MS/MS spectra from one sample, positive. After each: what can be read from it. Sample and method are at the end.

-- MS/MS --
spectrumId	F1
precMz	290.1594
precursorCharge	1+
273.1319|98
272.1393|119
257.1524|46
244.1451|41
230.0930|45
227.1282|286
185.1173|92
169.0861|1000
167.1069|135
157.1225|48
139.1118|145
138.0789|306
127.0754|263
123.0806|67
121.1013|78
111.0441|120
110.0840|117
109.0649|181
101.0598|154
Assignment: Likely formula C13H20O6 ([M+NH4]+, ion C13H24NO6+). RT = 3.8 min.
Annotated peaks: 101.0598: C5H9O2+ | 109.0649: C7H9O+ | 111.0441: C6H7O2+ | 121.1013: C9H13+ | 123.0806: C8H11O+ | 127.0754: C7H11O2+ | 139.1118: C9H15O+ | 157.1225: C9H17O2+ | 167.1069: C10H15O2+ | 169.0861: C9H13O3+ | 185.1173: C10H17O3+ | 227.1282: C12H19O4+ loss of CH5NO2
Ranked candidates for C13H20O6 [M+NH4]+: 6,8-dioxotridecanedioic acid, O=C(O)CCCCC(=O)CC(=O)CCCCC(=O)O 0.05 | CCC1CC(=O)OC(C)CC(=O)OC(C)CC(=O)O1 0.03 | CC(C)(CC(=O)CC(=O)CC(C)(C)C(=O)O)C(=O)O (in silico) 0.03 | none of these 0.89

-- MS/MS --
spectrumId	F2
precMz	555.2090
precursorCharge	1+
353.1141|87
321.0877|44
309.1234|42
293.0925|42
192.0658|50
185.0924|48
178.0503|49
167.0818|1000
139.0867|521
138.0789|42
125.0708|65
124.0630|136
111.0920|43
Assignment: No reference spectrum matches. Formula candidates: C27H31N4O9+ 0.20. Small ions: 167.0818 C8H11N2O2+, 139.0867 C7H11N2O+, 125.0708 C6H9N2O+. RT = 4.6 min

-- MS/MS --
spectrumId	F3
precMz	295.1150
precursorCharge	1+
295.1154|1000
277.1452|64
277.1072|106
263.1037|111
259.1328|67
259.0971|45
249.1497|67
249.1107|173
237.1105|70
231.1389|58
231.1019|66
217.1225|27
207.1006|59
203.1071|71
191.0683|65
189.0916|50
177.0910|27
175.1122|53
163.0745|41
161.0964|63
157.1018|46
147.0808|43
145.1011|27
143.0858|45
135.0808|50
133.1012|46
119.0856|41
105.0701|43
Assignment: Ion formula probably C13H20NaO6+. This ion alone may not settle the call. RT = 4.5 min.
Annotated peaks: 105.0701: C8H9+ | 119.0856: C9H11+ | 133.1012: C10H13+ | 135.0808: C9H11O+ | 143.0858: C11H11+ | 145.1011: C11H13+ | 147.0808: C10H11O+ | 157.1018: C12H13+ | 161.0964: C11H13O+ | 175.1122: C12H15O+ | 177.0910: C11H13O2+ | 189.0916: C12H13O2+ | 191.0683: C9H12NaO3+ | 203.1071: C13H15O2+ loss of H5NaO4 | 237.1105: C11H18NaO4+ loss of C2H2O2 | 249.1107: C12H18NaO4+ loss of CH2O2 | 295.1154: C13H20NaO6+ precursor

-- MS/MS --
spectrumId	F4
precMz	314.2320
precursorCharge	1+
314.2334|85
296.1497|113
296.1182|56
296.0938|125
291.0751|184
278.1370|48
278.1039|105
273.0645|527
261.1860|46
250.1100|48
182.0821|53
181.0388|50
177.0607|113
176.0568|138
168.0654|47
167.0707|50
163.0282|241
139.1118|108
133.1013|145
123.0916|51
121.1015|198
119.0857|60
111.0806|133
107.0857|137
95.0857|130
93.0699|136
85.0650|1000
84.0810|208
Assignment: Ion formula probably C17H32NO4+. RT = 3.5 min.
Annotated peaks: 85.0650: C5H9O+ | 93.0699: C7H9+ | 95.0857: C7H11+ | 107.0857: C8H11+ | 111.0806: C7H11O+ | 119.0857: C9H11+ | 121.1015: C9H13+ | 133.1013: C10H13+ | 139.1118: C9H15O+ | 167.0707: C9H11O3+ | 168.0654: C8H10NO3+ | 261.1860: C17H25O2+ loss of 2 H2O + NH3 | 314.2334: C17H32NO4+ precursor

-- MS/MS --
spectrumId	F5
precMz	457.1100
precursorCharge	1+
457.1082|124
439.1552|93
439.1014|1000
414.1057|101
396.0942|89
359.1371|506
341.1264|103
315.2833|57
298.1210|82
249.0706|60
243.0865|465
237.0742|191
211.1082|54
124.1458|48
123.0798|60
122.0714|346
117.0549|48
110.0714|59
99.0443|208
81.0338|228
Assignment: [M+H]+ of C17H21N4O9P, probably flavin mononucleotide, Cc1cc2nc3c(O)nc(=O)nc-3n(CC(O)C(O)C(O)COP(=O)(O)O)c2cc1C. Likely class: Pteridines and derivatives. RT = 3.3 min.
Annotated peaks: 81.0338: C5H5O+ | 99.0443: C5H7O2+ | 110.0714: C5H8N3+ | 117.0549: C5H9O3+ | 122.0714: C6H8N3+ | 211.1082: C10H15N2O3+ | 237.0742: C6H14N4O4P+ | 243.0865: C11H15O6+ | 298.1210: C14H21NO4P+ | 341.1264: C15H22N2O5P+ | 414.1057: C16H21N3O8P+ loss of HNCO | 439.1014: C17H20N4O8P+ loss of H2O | 457.1082: C17H22N4O9P+ precursor
Ranked candidates for C17H21N4O9P [M+H]+: flavin mononucleotide, Cc1cc2nc3c(O)nc(=O)nc-3n(CC(O)C(O)C(O)COP(=O)(O)O)c2cc1C 0.84 | Cc1cc2nc3c(=O)[nH]c(=O)nc-3n(CC(O)C(OP(=O)(O)O)C(O)CO)c2cc1C 0.03 | none of these 0.13

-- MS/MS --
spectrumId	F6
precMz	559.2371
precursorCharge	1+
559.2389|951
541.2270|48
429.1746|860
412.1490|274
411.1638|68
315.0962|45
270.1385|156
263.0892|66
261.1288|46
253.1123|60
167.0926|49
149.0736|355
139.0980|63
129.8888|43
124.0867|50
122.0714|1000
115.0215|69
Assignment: Likely formula C23H38N6O6S2 ([M+H]+, ion C23H39N6O6S2+). RT = 3.2 min.
Annotated peaks: 115.0215: C5H7OS+ | 122.0714: C6H8N3+ | 124.0867: C6H10N3+ | 139.0980: C6H11N4+ | 149.0736: C5H13N2OS+ | 167.0926: C7H11N4O+ | 253.1123: C11H17N4OS+ | 270.1385: C11H20N5OS+ | 411.1638: C17H27N6O2S2+ | 429.1746: C17H29N6O3S2+ | 541.2270: C23H37N6O5S2+ loss of H2O | 559.2389: C23H39N6O6S2+ precursor
Ranked candidates for C23H38N6O6S2 [M+H]+: CC(=C(CCO)SSCCNC(=O)CCNC(=O)C(O)C(C)(C)CO)N(C=O)Cc1cnc(C)nc1N (in silico) 0.10 | none of these 0.90

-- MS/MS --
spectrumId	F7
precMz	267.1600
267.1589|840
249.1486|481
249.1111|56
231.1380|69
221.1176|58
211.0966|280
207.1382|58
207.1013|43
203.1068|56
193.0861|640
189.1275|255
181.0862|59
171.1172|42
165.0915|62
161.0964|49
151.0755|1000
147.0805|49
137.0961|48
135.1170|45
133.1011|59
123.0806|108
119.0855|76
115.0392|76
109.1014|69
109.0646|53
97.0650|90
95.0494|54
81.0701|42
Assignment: Likely formula C15H22O4 ([M+H]+, ion C15H23O4+). RT = 4.2 min.
Annotated peaks: 81.0701: C6H9+ | 95.0494: C6H7O+ | 97.0650: C6H9O+ | 109.0646: C7H9O+ | 109.1014: C8H13+ | 115.0392: C5H7O3+ | 119.0855: C9H11+ | 123.0806: C8H11O+ | 133.1011: C10H13+ | 135.1170: C10H15+ | 137.0961: C9H13O+ | 147.0805: C10H11O+ | 151.0755: C9H11O2+ | 161.0964: C11H13O+ | 165.0915: C10H13O2+ | 171.1172: C13H15+ loss of C2H8O4 | 181.0862: C10H13O3+ loss of C5H10O | 189.1275: C13H17O+ loss of C2H6O3 | 193.0861: C11H13O3+ loss of C4H10O | 203.1068: C13H15O2+ loss of C2H8O2 | 207.1013: C12H15O3+ loss of C3H8O | 207.1382: C13H19O2+ loss of C2H4O2 | 211.0966: C11H15O4+ loss of C4H8 | 221.1176: C13H17O3+ loss of C2H6O | 231.1380: C15H19O2+ loss of 2 H2O | 249.1486: C15H21O3+ loss of H2O | 267.1589: C15H23O4+ precursor

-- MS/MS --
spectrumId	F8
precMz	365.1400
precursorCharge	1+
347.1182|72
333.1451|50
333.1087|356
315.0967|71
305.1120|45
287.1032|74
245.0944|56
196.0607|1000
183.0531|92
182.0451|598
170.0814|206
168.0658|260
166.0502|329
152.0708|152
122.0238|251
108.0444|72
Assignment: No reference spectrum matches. No formula scored well. Small ions: 152.0708 C8H10NO2+, 108.0444 C6H6NO+. RT = 3.6 min

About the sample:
Sample origin: Pseudo-nitzschia hasleana
Instrument: Q-Exactive
Material: culture dissolved organic matter
Extract: filtered (DOM)
Dataset: Pseudonitzschia Metabolomes
